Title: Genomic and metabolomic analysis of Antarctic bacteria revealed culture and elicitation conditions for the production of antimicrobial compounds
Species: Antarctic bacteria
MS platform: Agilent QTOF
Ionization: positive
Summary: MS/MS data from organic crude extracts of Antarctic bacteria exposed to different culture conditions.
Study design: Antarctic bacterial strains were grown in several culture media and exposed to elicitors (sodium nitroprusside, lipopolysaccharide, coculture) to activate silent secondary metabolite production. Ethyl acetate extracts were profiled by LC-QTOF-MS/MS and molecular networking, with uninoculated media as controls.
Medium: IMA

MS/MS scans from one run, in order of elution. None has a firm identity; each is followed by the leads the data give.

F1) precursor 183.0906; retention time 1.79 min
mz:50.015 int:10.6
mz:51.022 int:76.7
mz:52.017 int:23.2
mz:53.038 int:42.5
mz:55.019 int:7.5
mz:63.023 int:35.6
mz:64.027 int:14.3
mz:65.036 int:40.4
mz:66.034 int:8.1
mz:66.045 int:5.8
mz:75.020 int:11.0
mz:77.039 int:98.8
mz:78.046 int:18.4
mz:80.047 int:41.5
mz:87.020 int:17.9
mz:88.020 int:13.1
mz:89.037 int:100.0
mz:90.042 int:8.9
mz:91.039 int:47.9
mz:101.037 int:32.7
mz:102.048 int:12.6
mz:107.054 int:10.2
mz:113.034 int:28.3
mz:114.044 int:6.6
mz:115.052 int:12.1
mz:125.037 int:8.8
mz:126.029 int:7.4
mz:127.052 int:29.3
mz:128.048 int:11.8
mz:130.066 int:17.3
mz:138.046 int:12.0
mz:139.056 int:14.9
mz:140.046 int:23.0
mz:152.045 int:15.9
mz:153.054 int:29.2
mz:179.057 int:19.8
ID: The ion is C12H11N2+. A better scan would help confirm this. Much of the strong signal is not assigned to this ion.

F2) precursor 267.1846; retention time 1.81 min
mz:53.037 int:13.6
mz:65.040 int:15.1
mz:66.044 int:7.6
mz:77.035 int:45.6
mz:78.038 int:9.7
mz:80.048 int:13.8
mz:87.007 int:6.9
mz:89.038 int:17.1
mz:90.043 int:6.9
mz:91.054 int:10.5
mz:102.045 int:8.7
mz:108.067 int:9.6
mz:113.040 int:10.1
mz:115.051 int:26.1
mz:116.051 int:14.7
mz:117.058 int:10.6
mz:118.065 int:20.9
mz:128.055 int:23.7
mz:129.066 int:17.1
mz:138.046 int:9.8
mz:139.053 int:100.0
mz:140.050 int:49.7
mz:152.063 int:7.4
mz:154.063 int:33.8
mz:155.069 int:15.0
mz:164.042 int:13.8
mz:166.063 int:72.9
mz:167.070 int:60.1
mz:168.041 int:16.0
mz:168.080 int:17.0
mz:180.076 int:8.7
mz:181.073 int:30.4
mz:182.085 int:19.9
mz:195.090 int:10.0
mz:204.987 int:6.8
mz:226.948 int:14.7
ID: Reads as calcium adduct ion (CaC14H29NO+).

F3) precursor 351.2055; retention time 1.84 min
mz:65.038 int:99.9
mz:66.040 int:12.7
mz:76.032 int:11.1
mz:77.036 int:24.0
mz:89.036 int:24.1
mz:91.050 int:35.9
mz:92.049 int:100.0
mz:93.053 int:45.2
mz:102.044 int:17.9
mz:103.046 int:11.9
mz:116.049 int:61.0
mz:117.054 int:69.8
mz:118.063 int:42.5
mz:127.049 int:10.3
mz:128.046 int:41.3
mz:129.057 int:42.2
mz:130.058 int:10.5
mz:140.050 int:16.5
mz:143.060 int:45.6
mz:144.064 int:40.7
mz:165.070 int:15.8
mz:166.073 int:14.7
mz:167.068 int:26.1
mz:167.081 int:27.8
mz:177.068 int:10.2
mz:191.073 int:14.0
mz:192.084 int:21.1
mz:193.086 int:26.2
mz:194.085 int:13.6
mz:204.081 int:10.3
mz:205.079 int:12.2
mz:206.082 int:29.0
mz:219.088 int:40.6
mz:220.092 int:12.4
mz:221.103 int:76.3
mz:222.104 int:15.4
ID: Fragments with one fitting formula: 117.054 C5H9O3+, 116.049 C8H6N+.

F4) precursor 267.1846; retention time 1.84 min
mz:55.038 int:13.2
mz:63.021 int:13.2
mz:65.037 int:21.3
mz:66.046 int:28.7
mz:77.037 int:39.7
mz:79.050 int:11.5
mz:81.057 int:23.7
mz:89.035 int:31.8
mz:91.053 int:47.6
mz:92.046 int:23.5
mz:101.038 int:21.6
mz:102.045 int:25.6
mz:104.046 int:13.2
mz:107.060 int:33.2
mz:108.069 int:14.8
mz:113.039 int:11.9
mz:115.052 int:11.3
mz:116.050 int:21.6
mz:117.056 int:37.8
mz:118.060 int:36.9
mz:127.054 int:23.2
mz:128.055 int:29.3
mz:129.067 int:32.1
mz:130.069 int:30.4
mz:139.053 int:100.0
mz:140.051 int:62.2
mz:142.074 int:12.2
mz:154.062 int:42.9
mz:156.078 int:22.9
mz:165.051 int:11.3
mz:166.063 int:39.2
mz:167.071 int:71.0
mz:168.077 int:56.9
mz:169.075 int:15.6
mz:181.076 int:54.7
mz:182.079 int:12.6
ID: The ion is C18H23N2+. A better scan would help confirm this.
Assigned peaks: m/z 65.037 C5H5+; m/z 77.037 C6H5+ (C12H18N2 lost); m/z 91.053 C7H7+ (C11H16N2 lost); m/z 101.038 C8H5+ (C10H18N2 lost); m/z 107.060 C6H7N2+ (C12H16 lost); m/z 113.039 C9H5+ (C9H18N2 lost); m/z 115.052 C9H7+ (C9H16N2 lost); m/z 116.050 C8H6N+ (C10H17N lost); m/z 127.054 C10H7+ (C8H16N2 lost); m/z 139.053 C11H7+ (C7H16N2 lost); m/z 166.063 C12H8N+ (C6H15N lost); m/z 181.076 C12H9N2+ (C6H14 lost)

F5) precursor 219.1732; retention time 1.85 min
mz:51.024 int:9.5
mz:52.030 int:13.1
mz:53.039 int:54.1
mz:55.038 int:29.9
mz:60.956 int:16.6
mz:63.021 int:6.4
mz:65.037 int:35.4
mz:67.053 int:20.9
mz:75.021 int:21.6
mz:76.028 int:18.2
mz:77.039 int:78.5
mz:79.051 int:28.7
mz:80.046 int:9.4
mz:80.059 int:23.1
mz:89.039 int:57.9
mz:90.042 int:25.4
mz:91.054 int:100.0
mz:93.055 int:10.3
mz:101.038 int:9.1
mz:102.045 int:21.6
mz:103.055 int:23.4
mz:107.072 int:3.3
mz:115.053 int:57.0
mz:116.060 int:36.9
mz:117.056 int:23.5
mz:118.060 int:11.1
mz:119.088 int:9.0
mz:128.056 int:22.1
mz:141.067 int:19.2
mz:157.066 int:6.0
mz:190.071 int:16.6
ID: Tentative composition C15H23O+.
Assigned peaks: m/z 51.024 C4H3+ (C11H20O lost); m/z 53.039 C4H5+ (C11H18O lost); m/z 65.037 C5H5+ (C10H18O lost); m/z 67.053 C5H7+ (C10H16O lost); m/z 77.039 C6H5+ (C9H18O lost); m/z 89.039 C7H5+ (C8H18O lost); m/z 91.054 C7H7+ (C8H16O lost); m/z 101.038 C8H5+ (C7H18O lost); m/z 103.055 C8H7+ (C7H16O lost); m/z 115.053 C9H7+ (C6H16O lost)

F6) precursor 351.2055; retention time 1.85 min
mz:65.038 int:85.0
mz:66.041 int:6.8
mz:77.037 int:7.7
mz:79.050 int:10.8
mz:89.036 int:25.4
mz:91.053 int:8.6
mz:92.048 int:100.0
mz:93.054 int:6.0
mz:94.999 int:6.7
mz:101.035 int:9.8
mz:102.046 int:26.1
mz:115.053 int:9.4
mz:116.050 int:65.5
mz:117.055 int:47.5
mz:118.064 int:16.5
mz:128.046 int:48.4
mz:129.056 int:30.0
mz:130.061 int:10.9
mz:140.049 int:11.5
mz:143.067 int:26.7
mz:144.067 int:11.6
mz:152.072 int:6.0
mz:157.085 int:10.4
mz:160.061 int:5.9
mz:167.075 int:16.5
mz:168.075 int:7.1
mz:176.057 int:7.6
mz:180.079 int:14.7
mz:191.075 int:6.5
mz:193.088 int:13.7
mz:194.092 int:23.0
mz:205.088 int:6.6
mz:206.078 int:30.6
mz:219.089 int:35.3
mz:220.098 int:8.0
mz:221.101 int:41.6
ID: Ion C22H27N2O2+, likely [M+H]+ of C22H26N2O2; structure open. A better scan would help confirm this.
Assigned peaks: m/z 65.038 C5H5+; m/z 77.037 C6H5+; m/z 89.036 C2H5N2O2+; m/z 91.053 C7H7+; m/z 92.048 C6H6N+; m/z 101.035 C3H5N2O2+; m/z 115.053 C9H7+; m/z 116.050 C8H6N+; m/z 118.064 C8H8N+; m/z 140.049 C10H6N+; m/z 180.079 C13H10N+ (C9H17NO2 lost); m/z 219.089 C15H11N2+ (C7H16O2 lost)

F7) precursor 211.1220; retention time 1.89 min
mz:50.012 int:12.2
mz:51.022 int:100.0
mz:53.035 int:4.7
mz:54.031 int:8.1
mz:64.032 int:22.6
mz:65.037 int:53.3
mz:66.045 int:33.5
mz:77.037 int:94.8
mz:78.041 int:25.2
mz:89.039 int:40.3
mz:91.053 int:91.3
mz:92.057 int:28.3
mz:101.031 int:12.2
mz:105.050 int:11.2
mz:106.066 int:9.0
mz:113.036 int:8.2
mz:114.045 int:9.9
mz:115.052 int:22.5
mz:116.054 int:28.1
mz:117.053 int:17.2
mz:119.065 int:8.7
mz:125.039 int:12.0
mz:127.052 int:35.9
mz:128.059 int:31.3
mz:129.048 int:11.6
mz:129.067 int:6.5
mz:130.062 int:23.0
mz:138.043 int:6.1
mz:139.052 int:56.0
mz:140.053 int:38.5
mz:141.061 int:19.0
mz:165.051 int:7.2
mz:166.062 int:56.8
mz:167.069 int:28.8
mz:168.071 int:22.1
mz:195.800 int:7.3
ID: Ion C14H15N2+, likely [M+H]+ of C14H14N2; structure open. A better scan would help confirm this.
Assigned peaks: m/z 51.022 C4H3+ (C10H12N2 lost); m/z 65.037 C5H5+ (C9H10N2 lost); m/z 77.037 C6H5+ (C8H10N2 lost); m/z 89.039 C7H5+ (C7H10N2 lost); m/z 91.053 C7H7+ (C7H8N2 lost); m/z 106.066 C7H8N+ (C7H7N lost); m/z 139.052 C11H7+ (C3H8N2 lost)

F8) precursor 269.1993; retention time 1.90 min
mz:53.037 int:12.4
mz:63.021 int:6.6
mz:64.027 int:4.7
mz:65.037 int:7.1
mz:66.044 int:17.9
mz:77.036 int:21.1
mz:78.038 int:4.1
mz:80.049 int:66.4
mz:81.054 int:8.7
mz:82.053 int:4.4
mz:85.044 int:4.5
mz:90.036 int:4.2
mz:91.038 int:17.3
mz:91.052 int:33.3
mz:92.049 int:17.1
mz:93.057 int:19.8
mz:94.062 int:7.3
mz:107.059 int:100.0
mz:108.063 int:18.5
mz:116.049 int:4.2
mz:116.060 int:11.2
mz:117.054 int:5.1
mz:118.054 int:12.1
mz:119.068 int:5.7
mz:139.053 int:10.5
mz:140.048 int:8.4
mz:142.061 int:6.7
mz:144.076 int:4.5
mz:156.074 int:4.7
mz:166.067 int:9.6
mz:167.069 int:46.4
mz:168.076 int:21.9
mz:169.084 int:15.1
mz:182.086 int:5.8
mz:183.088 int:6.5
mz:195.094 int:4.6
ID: Ion C18H25N2+, likely [M+H]+ of C18H24N2; structure open. A better scan would help confirm this.
Assigned peaks: m/z 53.037 C4H5+; m/z 80.049 C5H6N+ (C13H19N lost); m/z 92.049 C6H6N+ (C12H19N lost); m/z 107.059 C6H7N2+ (C12H18 lost); m/z 116.049 C8H6N+ (C10H19N lost); m/z 139.053 C11H7+ (C7H18N2 lost); m/z 140.048 C10H6N+ (C8H19N lost)
Chance of each structure for C18H24N2 [M+H]+: 6PPD, CC(C)CC(C)Nc1ccc(Nc2ccccc2)cc1 22%; 4-N-hexan-2-yl-1-N-phenylbenzene-1,4-diamine, CCCCC(C)Nc1ccc(Nc2ccccc2)cc1 11%; something else 67%

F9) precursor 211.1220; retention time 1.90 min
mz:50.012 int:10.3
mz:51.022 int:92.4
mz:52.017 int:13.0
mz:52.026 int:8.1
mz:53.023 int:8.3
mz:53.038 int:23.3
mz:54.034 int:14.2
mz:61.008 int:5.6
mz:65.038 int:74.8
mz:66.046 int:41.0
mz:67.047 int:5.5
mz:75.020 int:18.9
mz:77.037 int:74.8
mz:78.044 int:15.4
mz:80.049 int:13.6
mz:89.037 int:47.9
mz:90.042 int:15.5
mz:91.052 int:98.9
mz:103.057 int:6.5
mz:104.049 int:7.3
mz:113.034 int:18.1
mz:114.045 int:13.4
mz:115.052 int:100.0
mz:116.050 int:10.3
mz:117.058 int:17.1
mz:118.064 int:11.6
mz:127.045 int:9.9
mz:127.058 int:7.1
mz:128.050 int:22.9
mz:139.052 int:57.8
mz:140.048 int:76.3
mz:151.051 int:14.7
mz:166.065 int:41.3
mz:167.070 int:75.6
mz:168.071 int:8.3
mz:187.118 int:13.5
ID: Ion C14H15N2+, likely [M+H]+ of C14H14N2; structure open.
Assigned peaks: m/z 51.022 C4H3+ (C10H12N2 lost); m/z 52.017 C3H2N+ (C11H13N lost); m/z 53.038 C4H5+ (C10H10N2 lost); m/z 54.034 C3H4N+ (C11H11N lost); m/z 65.038 C5H5+ (C9H10N2 lost); m/z 77.037 C6H5+ (C8H10N2 lost); m/z 80.049 C5H6N+ (C9H9N lost); m/z 89.037 C7H5+ (C7H10N2 lost); m/z 104.049 C7H6N+ (C7H9N lost); m/z 116.050 C8H6N+ (C6H9N lost); m/z 118.064 C8H8N+ (C6H7N lost); m/z 128.050 C9H6N+ (C5H9N lost); m/z 139.052 C11H7+ (C3H8N2 lost); m/z 140.048 C10H6N+ (C4H9N lost); m/z 166.065 C12H8N+ (C2H7N lost)
Chance of each structure for C14H14N2 [M+H]+: N,N-diphenylaziridin-1-amine, c1ccc(N(c2ccccc2)N2CC2)cc1 7%; 2-ethenyl-1,1-diphenylhydrazine, C=CNN(c1ccccc1)c1ccccc1 5%; something else 88%

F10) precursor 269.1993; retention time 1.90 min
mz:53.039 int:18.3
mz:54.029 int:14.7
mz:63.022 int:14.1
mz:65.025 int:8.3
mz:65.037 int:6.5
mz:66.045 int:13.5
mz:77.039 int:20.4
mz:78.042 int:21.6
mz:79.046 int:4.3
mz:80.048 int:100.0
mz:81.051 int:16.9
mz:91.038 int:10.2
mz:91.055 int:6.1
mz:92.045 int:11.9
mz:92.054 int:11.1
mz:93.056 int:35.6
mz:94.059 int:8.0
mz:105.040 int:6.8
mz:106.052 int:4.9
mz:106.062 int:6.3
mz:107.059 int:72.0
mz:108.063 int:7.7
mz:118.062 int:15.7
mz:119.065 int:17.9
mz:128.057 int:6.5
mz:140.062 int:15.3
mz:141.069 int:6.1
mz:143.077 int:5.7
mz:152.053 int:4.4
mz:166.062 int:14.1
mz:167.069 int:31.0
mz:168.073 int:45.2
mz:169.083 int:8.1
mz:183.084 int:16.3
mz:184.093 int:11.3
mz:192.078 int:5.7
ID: Ion C18H25N2+, likely [M+H]+ of C18H24N2; structure open. A better scan would help confirm this.
Assigned peaks: m/z 53.039 C4H5+; m/z 63.022 C5H3+; m/z 65.037 C5H5+; m/z 77.039 C6H5+ (C12H20N2 lost); m/z 80.048 C5H6N+ (C13H19N lost); m/z 91.055 C7H7+ (C11H18N2 lost); m/z 107.059 C6H7N2+ (C12H18 lost); m/z 141.069 C11H9+ (C7H16N2 lost)
Chance of each structure for C18H24N2 [M+H]+: 6PPD, CC(C)CC(C)Nc1ccc(Nc2ccccc2)cc1 22%; 4-N-hexan-2-yl-1-N-phenylbenzene-1,4-diamine, CCCCC(C)Nc1ccc(Nc2ccccc2)cc1 11%; something else 67%

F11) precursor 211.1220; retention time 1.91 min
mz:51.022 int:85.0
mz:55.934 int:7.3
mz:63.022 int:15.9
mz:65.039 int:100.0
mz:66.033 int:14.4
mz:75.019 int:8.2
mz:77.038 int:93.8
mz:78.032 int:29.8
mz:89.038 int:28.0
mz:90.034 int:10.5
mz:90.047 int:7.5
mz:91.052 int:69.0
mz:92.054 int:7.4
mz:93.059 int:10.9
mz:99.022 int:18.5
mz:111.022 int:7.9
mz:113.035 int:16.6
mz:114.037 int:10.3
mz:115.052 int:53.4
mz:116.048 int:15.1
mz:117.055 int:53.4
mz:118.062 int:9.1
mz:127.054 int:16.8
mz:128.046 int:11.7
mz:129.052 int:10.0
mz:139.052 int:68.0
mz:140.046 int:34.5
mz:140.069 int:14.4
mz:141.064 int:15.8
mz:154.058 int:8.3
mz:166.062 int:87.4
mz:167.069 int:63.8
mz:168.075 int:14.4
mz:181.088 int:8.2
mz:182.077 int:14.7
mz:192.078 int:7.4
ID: The ion is C14H15N2+. A better scan would help confirm this. Much of the strong signal is not assigned to this ion.

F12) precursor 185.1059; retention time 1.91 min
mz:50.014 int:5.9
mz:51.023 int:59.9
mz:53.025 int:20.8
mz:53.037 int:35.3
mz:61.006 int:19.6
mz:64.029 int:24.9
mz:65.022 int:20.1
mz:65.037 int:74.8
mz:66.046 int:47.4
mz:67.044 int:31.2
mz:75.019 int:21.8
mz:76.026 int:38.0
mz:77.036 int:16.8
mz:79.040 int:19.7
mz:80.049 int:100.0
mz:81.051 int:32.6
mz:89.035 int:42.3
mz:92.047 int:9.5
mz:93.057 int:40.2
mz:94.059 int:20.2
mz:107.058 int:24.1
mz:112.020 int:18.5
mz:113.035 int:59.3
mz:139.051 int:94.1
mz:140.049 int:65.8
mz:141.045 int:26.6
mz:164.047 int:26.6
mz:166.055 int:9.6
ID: Tentatively N-Phenyl-1,4-benzenediamine, Nc1ccc(Nc2ccccc2)cc1 or a related isomer (C12H12N2, [M+H]+). A better scan would help confirm this.
Assigned peaks: m/z 51.023 C4H3+ (C8H10N2 lost); m/z 53.037 C4H5+ (C8H8N2 lost); m/z 65.037 C5H5+ (C7H8N2 lost); m/z 80.049 C5H6N+ (C7H7N lost); m/z 140.049 C10H6N+ (C2H7N lost); m/z 141.045 C9H5N2+ (C3H8 lost)
Chance of each structure for C12H12N2 [M+H]+: N-Phenyl-1,4-benzenediamine, Nc1ccc(Nc2ccccc2)cc1 43%; something else 57%

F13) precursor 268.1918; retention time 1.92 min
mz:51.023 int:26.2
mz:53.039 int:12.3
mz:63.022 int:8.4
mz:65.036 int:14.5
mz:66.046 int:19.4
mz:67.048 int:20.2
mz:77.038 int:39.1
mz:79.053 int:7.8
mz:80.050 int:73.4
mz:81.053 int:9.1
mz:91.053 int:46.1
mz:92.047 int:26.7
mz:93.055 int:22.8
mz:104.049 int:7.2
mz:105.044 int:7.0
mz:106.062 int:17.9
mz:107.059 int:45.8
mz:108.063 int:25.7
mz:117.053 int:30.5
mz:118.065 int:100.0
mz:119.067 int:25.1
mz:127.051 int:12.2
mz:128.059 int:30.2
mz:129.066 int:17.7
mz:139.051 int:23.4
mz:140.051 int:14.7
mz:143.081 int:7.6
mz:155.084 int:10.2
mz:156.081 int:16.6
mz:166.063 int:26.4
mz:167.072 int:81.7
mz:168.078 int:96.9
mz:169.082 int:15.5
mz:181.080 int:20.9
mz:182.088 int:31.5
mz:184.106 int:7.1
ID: Fragments with one fitting formula: 117.053 C5H9O3+, 80.050 C5H6N+, 53.039 C4H5+.

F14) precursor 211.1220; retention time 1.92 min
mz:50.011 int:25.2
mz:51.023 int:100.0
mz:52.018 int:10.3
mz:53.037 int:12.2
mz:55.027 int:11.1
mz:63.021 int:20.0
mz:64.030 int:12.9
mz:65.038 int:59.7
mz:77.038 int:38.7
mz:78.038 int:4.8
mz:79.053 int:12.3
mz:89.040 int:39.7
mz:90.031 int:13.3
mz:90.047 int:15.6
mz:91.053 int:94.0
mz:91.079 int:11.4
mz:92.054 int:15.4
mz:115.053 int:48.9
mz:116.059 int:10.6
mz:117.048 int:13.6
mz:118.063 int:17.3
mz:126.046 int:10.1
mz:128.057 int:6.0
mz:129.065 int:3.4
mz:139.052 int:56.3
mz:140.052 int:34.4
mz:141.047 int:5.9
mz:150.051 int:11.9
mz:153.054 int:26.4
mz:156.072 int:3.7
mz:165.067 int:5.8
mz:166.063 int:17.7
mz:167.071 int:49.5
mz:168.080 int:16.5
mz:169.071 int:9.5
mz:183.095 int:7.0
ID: Ion C14H15N2+, likely [M+H]+ of C14H14N2; structure open.
Assigned peaks: m/z 51.023 C4H3+ (C10H12N2 lost); m/z 52.018 C3H2N+ (C11H13N lost); m/z 53.037 C4H5+ (C10H10N2 lost); m/z 65.038 C5H5+ (C9H10N2 lost); m/z 77.038 C6H5+ (C8H10N2 lost); m/z 79.053 C6H7+ (C8H8N2 lost); m/z 89.040 C7H5+ (C7H10N2 lost); m/z 91.053 C7H7+ (C7H8N2 lost); m/z 115.053 C9H7+ (C5H8N2 lost); m/z 118.063 C8H8N+ (C6H7N lost); m/z 166.063 C12H8N+ (C2H7N lost); m/z 168.080 C12H10N+ (C2H5N lost)
Chance of each structure for C14H14N2 [M+H]+: N,N-diphenylaziridin-1-amine, c1ccc(N(c2ccccc2)N2CC2)cc1 7%; 2-ethenyl-1,1-diphenylhydrazine, C=CNN(c1ccccc1)c1ccccc1 5%; something else 88%

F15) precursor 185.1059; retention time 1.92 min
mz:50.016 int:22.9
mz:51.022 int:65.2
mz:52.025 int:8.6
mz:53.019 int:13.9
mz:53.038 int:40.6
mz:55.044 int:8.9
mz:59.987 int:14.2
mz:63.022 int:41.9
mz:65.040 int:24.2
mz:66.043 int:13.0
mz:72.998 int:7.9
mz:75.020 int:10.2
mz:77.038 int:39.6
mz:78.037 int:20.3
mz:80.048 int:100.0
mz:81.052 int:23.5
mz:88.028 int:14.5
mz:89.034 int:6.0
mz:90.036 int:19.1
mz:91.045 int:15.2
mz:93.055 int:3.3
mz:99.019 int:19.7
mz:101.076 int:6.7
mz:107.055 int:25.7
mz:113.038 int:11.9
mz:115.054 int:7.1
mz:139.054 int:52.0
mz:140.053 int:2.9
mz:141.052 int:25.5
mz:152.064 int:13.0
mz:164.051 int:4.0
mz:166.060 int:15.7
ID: Ion C12H13N2+, likely [M+H]+ of C12H12N2; structure open. A better scan would help confirm this.
Assigned peaks: m/z 51.022 C4H3+ (C8H10N2 lost); m/z 53.038 C4H5+ (C8H8N2 lost); m/z 63.022 C5H3+ (C7H10N2 lost); m/z 77.038 C6H5+ (C6H8N2 lost); m/z 80.048 C5H6N+ (C7H7N lost); m/z 113.038 C9H5+ (C3H8N2 lost); m/z 115.054 C9H7+ (C3H6N2 lost); m/z 139.054 C11H7+ (CH6N2 lost)
Chance of each structure for C12H12N2 [M+H]+: 2-N-phenylbenzene-1,2-diamine, Nc1ccccc1Nc1ccccc1 24%; N-Phenyl-1,4-benzenediamine, Nc1ccc(Nc2ccccc2)cc1 3%; 4a,5,10,10a-tetrahydrophenazine, C1=CC2Nc3ccccc3NC2C=C1 3%; something else 70%

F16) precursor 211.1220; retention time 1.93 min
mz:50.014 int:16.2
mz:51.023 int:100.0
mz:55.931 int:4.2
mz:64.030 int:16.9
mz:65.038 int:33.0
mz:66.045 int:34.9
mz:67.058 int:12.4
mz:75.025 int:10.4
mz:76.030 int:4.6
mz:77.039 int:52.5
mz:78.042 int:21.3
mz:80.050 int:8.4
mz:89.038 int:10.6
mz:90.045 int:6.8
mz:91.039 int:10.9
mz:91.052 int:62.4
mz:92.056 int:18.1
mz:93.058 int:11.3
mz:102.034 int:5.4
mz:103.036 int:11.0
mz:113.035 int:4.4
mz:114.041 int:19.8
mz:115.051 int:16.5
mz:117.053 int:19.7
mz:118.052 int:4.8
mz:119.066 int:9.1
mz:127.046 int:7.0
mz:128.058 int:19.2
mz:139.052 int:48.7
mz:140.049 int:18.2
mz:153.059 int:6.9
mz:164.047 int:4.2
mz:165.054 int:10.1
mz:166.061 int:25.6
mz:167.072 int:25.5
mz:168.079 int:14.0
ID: Ion C14H15N2+, likely [M+H]+ of C14H14N2; structure open.
Assigned peaks: m/z 51.023 C4H3+ (C10H12N2 lost); m/z 65.038 C5H5+ (C9H10N2 lost); m/z 77.039 C6H5+ (C8H10N2 lost); m/z 80.050 C5H6N+ (C9H9N lost); m/z 89.038 C7H5+ (C7H10N2 lost); m/z 91.052 C7H7+ (C7H8N2 lost); m/z 102.034 C7H4N+ (C7H11N lost); m/z 140.049 C10H6N+ (C4H9N lost); m/z 168.079 C12H10N+ (C2H5N lost)
Chance of each structure for C14H14N2 [M+H]+: N,N-diphenylaziridin-1-amine, c1ccc(N(c2ccccc2)N2CC2)cc1 7%; 2-ethenyl-1,1-diphenylhydrazine, C=CNN(c1ccccc1)c1ccccc1 5%; something else 88%
